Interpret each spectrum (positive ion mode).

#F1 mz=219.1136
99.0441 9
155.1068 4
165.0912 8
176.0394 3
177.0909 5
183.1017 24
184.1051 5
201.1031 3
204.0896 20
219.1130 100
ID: Best ion formula, uncertain: C12H15N2O2+. A better scan would help confirm this. Estimated probability 0.65. Eluted at 88 s.
Peak assignments: 219.1130 = precursor | 204.0896 = C11H12N2O2+• | 201.1031 = C12H13N2O+ | 177.0909 = C11H13O2+ | 165.0912 = C10H13O2+ | 99.0441 = C5H7O2+

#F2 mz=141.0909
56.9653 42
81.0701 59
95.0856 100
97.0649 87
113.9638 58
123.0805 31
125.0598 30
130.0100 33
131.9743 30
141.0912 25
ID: C8H13O2+; most likely C8H12O2 as [M+H]+. No structure assigned. Estimated probability 0.73. Eluted at 88 s.
Peak assignments: 141.0912 = precursor | 125.0598 = C7H9O2+ | 123.0805 = C8H11O+ | 97.0649 = C6H9O+ | 95.0856 = C7H11+ | 81.0701 = C6H9+

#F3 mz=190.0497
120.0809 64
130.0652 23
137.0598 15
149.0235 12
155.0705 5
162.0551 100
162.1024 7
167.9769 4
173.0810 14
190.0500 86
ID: [M+H]+ of C10H7NO3; best candidate, uncertain: Kynurenic acid, O=C(O)c1cc(=O)c2ccccc2[nH]1. A better scan would help confirm this. Estimated probability 0.54. Eluted at 88 s.
Peak assignments: 190.0500 = precursor | 162.0551 = C9H8NO2+ | 149.0235 = C8H5O3+
Possible structures for C10H7NO3 [M+H]+ (probability): Kynurenic acid, O=C(O)c1cc(=O)c2ccccc2[nH]1: 0.54 | (8-hydroxyquinolin-2-yl) formate, O=COc1ccc2cccc(O)c2n1: 0.07 | 4-acetyl-1,3-benzoxazole-2-carbaldehyde, CC(=O)c1cccc2oc(C=O)nc12: 0.04 | other: 0.35

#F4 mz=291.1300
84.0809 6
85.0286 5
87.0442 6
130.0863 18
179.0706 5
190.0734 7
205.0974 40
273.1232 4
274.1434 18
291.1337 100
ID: Fragments with one fitting formula: 87.0442 C4H7O2+, 85.0286 C4H5O2+, 84.0809 C5H10N+. Formula: undetermined. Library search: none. Eluted at 89 s.

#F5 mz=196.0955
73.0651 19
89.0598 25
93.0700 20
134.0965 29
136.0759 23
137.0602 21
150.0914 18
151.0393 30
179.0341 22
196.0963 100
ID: Composition C10H14NO3+; not identified further. A better scan would help confirm this. Estimated probability 0.92. Eluted at 89 s.
Peak assignments: 196.0963 = precursor | 151.0393 = C8H7O3+ | 150.0914 = C9H12NO+ | 137.0602 = C8H9O2+ | 136.0759 = C8H10NO+ | 134.0965 = C9H12N+ | 93.0700 = C7H9+ | 89.0598 = C4H9O2+ | 73.0651 = C4H9O+

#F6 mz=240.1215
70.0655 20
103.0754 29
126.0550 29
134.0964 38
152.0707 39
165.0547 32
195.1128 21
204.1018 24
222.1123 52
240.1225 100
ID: C12H18NO4+; most likely C12H17NO4 as [M+H]+. No structure assigned. A better scan would help confirm this. Estimated probability 0.74. Eluted at 89 s.
Peak assignments: 240.1225 = precursor | 222.1123 = C12H16NO3+ | 204.1018 = C12H14NO2+ | 165.0547 = C9H9O3+ | 152.0707 = C8H10NO2+ | 134.0964 = C9H12N+ | 126.0550 = C6H8NO2+ | 103.0754 = C5H11O2+ | 70.0655 = C4H8N+

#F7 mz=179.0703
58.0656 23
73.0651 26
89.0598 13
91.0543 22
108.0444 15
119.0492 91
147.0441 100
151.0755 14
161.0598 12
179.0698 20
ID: [M+H]+ of C10H10O3; best candidate, uncertain: Methyl 4-hydroxycinnamate, COC(=O)C=Cc1ccc(O)cc1. Estimated probability 0.56. Eluted at 90 s.
Peak assignments: 179.0698 = precursor | 161.0598 = C10H9O2+ | 151.0755 = C9H11O2+ | 147.0441 = C9H7O2+ | 119.0492 = C8H7O+ | 91.0543 = C7H7+
Possible structures for C10H10O3 [M+H]+ (probability): Methyl 4-hydroxycinnamate, COC(=O)C=Cc1ccc(O)cc1: 0.56 | Coniferyl aldehyde, COc1cc(C=CC=O)ccc1O: 0.09 | methyl (2E,4E)-5-(furan-3-yl)penta-2,4-dienoate, COC(=O)C=CC=Cc1ccoc1: 0.06 | other: 0.29

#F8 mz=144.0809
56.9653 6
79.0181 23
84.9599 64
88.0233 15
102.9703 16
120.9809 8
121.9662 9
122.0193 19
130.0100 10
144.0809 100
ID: Best ion formula, uncertain: C10H10N+. A better scan would help confirm this. Much of the strong signal is not assigned to this ion. Eluted at 91 s.

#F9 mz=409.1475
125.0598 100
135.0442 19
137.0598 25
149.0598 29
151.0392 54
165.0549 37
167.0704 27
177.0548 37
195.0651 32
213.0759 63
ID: C20H25O9+; most likely C20H24O9 as [M+H]+. No structure assigned. Estimated probability 0.85. Eluted at 93 s.
Peak assignments: 213.0759 = C10H13O5+ | 195.0651 = C10H11O4+ | 177.0548 = C10H9O3+ | 167.0704 = C9H11O3+ | 165.0549 = C9H9O3+ | 151.0392 = C8H7O3+ | 149.0598 = C9H9O2+ | 137.0598 = C8H9O2+ | 135.0442 = C8H7O2+ | 125.0598 = C7H9O2+
Possible structures for C20H24O9 [M+H]+ (probability): COc1cc(C(=O)C(CO)Oc2ccc(C(O)C(O)CO)cc2OC)ccc1O (in silico): 0.08 | COc1cc(C(O)C(CO)Oc2c(OC)cc(C(=O)CO)cc2OC)ccc1O: 0.03 | other: 0.89

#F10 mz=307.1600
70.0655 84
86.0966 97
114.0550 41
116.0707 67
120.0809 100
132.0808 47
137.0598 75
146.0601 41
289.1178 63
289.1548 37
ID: Fragments with one fitting formula: 132.0808 C9H10N+, 120.0809 C8H10N+, 116.0707 C5H10NO2+, 114.0550 C5H8NO2+, 86.0966 C5H12N+, 70.0655 C4H8N+. Possible markers: 120.0809 (phenylalanine immonium), 86.0966 (leucine or isoleucine immonium), 70.0655 (proline immonium). Formula: undetermined. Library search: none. Eluted at 94 s.

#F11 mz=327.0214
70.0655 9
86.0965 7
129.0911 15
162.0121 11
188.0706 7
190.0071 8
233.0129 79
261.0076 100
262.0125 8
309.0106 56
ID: [M+H]+ of C11H10N4O4S2; best candidate, uncertain: Hirudonucleodisulfide b, CSc1c(C(O)CO)sc2nc3[nH]c(=O)[nH]c(=O)c3nc12. Class: Pteridines and derivatives. Estimated probability 0.66. Eluted at 94 s.
Peak assignments: 309.0106 = C11H9N4O3S2+ | 233.0129 = C9H5N4O2S+ | 162.0121 = C7H4N3S+
Possible structures for C11H10N4O4S2 [M+H]+ (probability): Hirudonucleodisulfide b, CSc1c(C(O)CO)sc2nc3[nH]c(=O)[nH]c(=O)c3nc12: 0.66 | other: 0.34

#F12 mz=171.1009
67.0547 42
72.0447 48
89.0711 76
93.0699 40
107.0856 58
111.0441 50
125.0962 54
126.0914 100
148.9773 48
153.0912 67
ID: Mass differences fit H2O to 153.0912, CH2O2 to 125.0962, CH2O2 + H2O to 107.0856. Fragments with one fitting formula: 107.0856 C8H11+, 93.0699 C7H9+, 67.0547 C5H7+. Formula: undetermined. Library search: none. Eluted at 94 s.

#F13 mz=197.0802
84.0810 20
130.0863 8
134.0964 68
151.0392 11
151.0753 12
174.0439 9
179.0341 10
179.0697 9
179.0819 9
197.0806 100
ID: Mass differences fit H2O to 179.0697, CH2O2 to 151.0753, C2H6O to 151.0392. Fragments with one fitting formula: 134.0964 C9H12N+. Formula: undetermined. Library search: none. Eluted at 95 s.

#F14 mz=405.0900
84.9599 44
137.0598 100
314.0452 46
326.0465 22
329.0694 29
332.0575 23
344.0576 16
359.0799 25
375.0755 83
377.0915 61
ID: Formula: undetermined. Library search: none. Eluted at 95 s.

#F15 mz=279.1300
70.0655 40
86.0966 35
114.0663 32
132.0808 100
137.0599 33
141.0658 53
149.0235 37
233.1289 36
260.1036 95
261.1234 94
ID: Fragments with one fitting formula: 141.0658 C6H9N2O2+, 86.0966 C5H12N+, 70.0655 C4H8N+. Possible markers: 86.0966 (leucine or isoleucine immonium), 70.0655 (proline immonium). Formula: undetermined. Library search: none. Eluted at 95 s.

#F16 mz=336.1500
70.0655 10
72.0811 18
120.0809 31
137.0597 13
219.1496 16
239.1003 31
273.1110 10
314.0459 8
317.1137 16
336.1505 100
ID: Fragments with one fitting formula: 120.0809 C8H10N+, 72.0811 C4H10N+, 70.0655 C4H8N+. Possible markers: 120.0809 (phenylalanine immonium), 70.0655 (proline immonium). Ranked ion formulas (unconfirmed): C17H20F2N3O2+ (score 0.08, explains 72%). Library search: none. Eluted at 96 s.

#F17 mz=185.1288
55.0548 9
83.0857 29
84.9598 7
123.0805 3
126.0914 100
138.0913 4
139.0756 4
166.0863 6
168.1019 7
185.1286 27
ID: C9H17N2O2+; most likely C9H16N2O2 as [M+H]+. No structure assigned. Estimated probability 0.75. Eluted at 97 s.
Peak assignments: 185.1286 = precursor | 168.1019 = C9H14NO2+ | 126.0914 = C7H12NO+ | 83.0857 = C6H11+ | 55.0548 = C4H7+

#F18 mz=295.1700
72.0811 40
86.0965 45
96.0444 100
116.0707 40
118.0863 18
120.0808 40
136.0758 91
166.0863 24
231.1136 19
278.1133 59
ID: Fragments with one fitting formula: 120.0808 C8H10N+, 118.0863 C5H12NO2+, 116.0707 C5H10NO2+, 86.0965 C5H12N+, 72.0811 C4H10N+. Possible markers: 120.0808 (phenylalanine immonium), 86.0965 (leucine or isoleucine immonium). Formula: undetermined. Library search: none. Eluted at 98 s.

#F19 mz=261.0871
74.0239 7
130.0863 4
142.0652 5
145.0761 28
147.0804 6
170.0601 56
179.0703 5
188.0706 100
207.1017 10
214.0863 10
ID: Likely O=C(O)C1Cc2c([nH]c3ccccc23)C(C(=O)O)N1 (C13H12N2O4, [M+H]+). Estimated probability 0.71. Eluted at 98 s.
Peak assignments: 188.0706 = C11H10NO2+ | 179.0703 = C10H11O3+ | 170.0601 = C11H8NO+ | 145.0761 = C9H9N2+ | 142.0652 = C10H8N+ | 74.0239 = C2H4NO2+
Possible structures for C13H12N2O4 [M+H]+ (probability): O=C(O)C1Cc2c([nH]c3ccccc23)C(C(=O)O)N1: 0.71 | other: 0.29

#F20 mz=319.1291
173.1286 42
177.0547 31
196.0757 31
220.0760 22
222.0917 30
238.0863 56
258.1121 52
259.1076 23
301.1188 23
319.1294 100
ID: Composition C16H19N2O5+; not identified further. A better scan would help confirm this. Estimated probability 0.95. Eluted at 99 s.
Peak assignments: 319.1294 = precursor | 301.1188 = C16H17N2O4+ | 259.1076 = C14H15N2O3+ | 258.1121 = C15H16NO3+ | 238.0863 = C15H12NO2+ | 222.0917 = C15H12NO+ | 220.0760 = C15H10NO+ | 196.0757 = C13H10NO+ | 177.0547 = C10H9O3+

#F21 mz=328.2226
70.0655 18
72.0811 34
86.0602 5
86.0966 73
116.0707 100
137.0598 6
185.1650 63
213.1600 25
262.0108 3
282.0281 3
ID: Tentatively Leu-Val-Pro, CC(C)CC(N)C(=O)NC(C(=O)N1CCCC1C(=O)O)C(C)C or a related isomer (C16H29N3O4, [M+H]+). Class: Carboxylic acids and derivatives. Estimated probability 0.52. Eluted at 99 s.
Peak assignments: 213.1600 = C11H21N2O2+ | 185.1650 = C10H21N2O+ | 137.0598 = C8H9O2+ | 116.0707 = C5H10NO2+ | 86.0966 = C5H12N+ | 86.0602 = C4H8NO+ | 72.0811 = C4H10N+ | 70.0655 = C4H8N+
Possible structures for C16H29N3O4 [M+H]+ (probability): Ile-Val-Pro, CCC(C)C(N)C(=O)NC(C(=O)N1CCCC1C(=O)O)C(C)C: 0.10 | Val-Ile-Pro, CCC(C)C(NC(=O)C(N)C(C)C)C(=O)N1CCCC1C(=O)O: 0.08 | Leu-Val-Pro, CC(C)CC(N)C(=O)NC(C(=O)N1CCCC1C(=O)O)C(C)C: 0.06 | Val-Leu-Pro, CC(C)CC(NC(=O)C(N)C(C)C)C(=O)N1CCCC1C(=O)O: 0.04 | other: 0.72

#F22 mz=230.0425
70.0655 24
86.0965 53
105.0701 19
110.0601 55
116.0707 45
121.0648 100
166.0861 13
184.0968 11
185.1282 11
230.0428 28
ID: Best ion formula, uncertain: C10H9NNaO4+. Another ion of the same compound would help confirm this. Estimated probability 0.70. Eluted at 100 s.
Peak assignments: 230.0428 = precursor | 121.0648 = C8H9O+ | 110.0601 = C6H8NO+ | 105.0701 = C8H9+

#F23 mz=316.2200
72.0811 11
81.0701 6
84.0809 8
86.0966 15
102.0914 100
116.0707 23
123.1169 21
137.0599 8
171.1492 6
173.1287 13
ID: Fragments with one fitting formula: 116.0707 C5H10NO2+, 86.0966 C5H12N+, 84.0809 C5H10N+, 81.0701 C6H9+, 72.0811 C4H10N+. Possible markers: 86.0966 (leucine or isoleucine immonium). Formula: undetermined. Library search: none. Eluted at 102 s.

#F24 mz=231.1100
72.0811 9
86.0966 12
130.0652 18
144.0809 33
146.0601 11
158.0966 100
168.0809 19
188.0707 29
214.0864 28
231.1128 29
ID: Fragments with one fitting formula: 86.0966 C5H12N+, 72.0811 C4H10N+. Formula: undetermined. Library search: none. Eluted at 103 s.

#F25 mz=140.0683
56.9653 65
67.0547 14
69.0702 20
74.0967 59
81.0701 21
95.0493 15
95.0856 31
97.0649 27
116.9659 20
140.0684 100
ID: Best ion formula, uncertain: C5H11NNaO2+. The call may need more than this one scan. Much of the strong signal is not assigned to this ion. Eluted at 105 s.

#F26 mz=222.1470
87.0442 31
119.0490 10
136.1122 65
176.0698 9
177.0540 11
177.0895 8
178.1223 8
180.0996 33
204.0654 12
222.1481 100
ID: Mass differences fit C3H6 to 180.0996, C2H7N to 177.0895. Fragments with one fitting formula: 136.1122 C9H14N+, 87.0442 C4H7O2+. Formula: undetermined. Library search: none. Eluted at 106 s.

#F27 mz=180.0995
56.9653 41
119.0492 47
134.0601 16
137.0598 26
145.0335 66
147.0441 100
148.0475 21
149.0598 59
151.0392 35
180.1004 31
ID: Composition C8H15NNaO2+; not identified further. Another ion of the same compound would help confirm this. Much of the strong signal is not assigned to this ion. Eluted at 106 s.

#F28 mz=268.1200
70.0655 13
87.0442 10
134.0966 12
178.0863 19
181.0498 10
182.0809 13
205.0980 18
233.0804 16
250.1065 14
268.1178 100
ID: Fragments with one fitting formula: 134.0966 C9H12N+, 87.0442 C4H7O2+, 70.0655 C4H8N+. Possible markers: 70.0655 (proline immonium). Formula: undetermined. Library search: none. Eluted at 107 s.

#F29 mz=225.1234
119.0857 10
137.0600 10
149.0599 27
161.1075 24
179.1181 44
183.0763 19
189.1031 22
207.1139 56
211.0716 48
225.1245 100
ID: C11H17N2O3+; most likely C11H16N2O3 as [M+H]+. No structure assigned. Estimated probability 0.82. Eluted at 107 s.
Peak assignments: 225.1245 = precursor | 207.1139 = C11H15N2O2+ | 189.1031 = C11H13N2O+ | 183.0763 = C8H11N2O3+ | 179.1181 = C10H15N2O+ | 161.1075 = C10H13N2+ | 149.0599 = C9H9O2+ | 137.0600 = C8H9O2+ | 119.0857 = C9H11+

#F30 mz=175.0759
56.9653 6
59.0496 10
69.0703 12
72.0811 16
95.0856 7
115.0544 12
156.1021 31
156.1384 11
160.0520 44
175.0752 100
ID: Best ion formula, uncertain: C11H11O2+. Eluted at 107 s.

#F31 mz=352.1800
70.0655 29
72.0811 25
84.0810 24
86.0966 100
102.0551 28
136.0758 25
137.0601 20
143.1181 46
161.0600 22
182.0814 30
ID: Fragments with one fitting formula: 102.0551 C4H8NO2+, 86.0966 C5H12N+, 84.0810 C5H10N+, 72.0811 C4H10N+, 70.0655 C4H8N+. Possible markers: 86.0966 (leucine or isoleucine immonium), 84.0810 (lysine or pipecolate immonium), 70.0655 (proline immonium). Formula: undetermined. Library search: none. Eluted at 108 s.

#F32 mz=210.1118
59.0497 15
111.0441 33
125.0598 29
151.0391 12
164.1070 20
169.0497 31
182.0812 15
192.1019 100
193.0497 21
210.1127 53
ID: C11H16NO3+; most likely C11H15NO3 as [M+H]+. No structure assigned. Estimated probability 0.70. Eluted at 108 s.
Peak assignments: 210.1127 = precursor | 192.1019 = C11H14NO2+ | 182.0812 = C9H12NO3+ | 164.1070 = C10H14NO+ | 151.0391 = C8H7O3+ | 125.0598 = C7H9O2+ | 111.0441 = C6H7O2+ | 59.0497 = C3H7O+

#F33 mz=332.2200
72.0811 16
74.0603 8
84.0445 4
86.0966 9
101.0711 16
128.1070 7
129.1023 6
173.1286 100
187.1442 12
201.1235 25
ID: C15H30N3O5+; most likely C15H29N3O5 as [M+H]+. No structure assigned. Estimated probability 0.97. Eluted at 108 s.
Peak assignments: 201.1235 = C9H17N2O3+ | 187.1442 = C9H19N2O2+ | 173.1286 = C8H17N2O2+ | 129.1023 = C6H13N2O+ | 128.1070 = C7H14NO+ | 101.0711 = C4H9N2O+ | 86.0966 = C5H12N+ | 84.0445 = C4H6NO+ | 74.0603 = C3H8NO+ | 72.0811 = C4H10N+
Possible structures for C15H29N3O5 [M+H]+ (probability): Thr-Val-Leu, CC(C)CC(NC(=O)C(NC(=O)C(N)C(C)O)C(C)C)C(=O)O: 0.20 | Thr-Val-Ile, CCC(C)C(NC(=O)C(NC(=O)C(N)C(C)O)C(C)C)C(=O)O: 0.14 | other: 0.66

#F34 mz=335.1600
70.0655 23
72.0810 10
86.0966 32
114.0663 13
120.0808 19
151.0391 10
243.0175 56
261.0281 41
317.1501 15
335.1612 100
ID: C17H23N2O5+; most likely C17H22N2O5 as [M+H]+. No structure assigned. A better scan would help confirm this. Estimated probability 0.79. Eluted at 108 s.
Peak assignments: 335.1612 = precursor | 317.1501 = C17H21N2O4+ | 151.0391 = C8H7O3+ | 120.0808 = C8H10N+ | 86.0966 = C5H12N+ | 72.0810 = C4H10N+ | 70.0655 = C4H8N+

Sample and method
Organism: Homo sapiens
Mass spectrometer: Q Exactive
Study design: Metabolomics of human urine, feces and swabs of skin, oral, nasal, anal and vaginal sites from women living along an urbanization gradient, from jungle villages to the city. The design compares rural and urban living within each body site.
Method: C18 positive ESI, Q Exactive
Clinical group: healthy
Material: feces
Extract: ethanol-water (9:1)
Data set: Amerindians UrbanizationGradient
Tags: feces, urine, skin, urban
Repository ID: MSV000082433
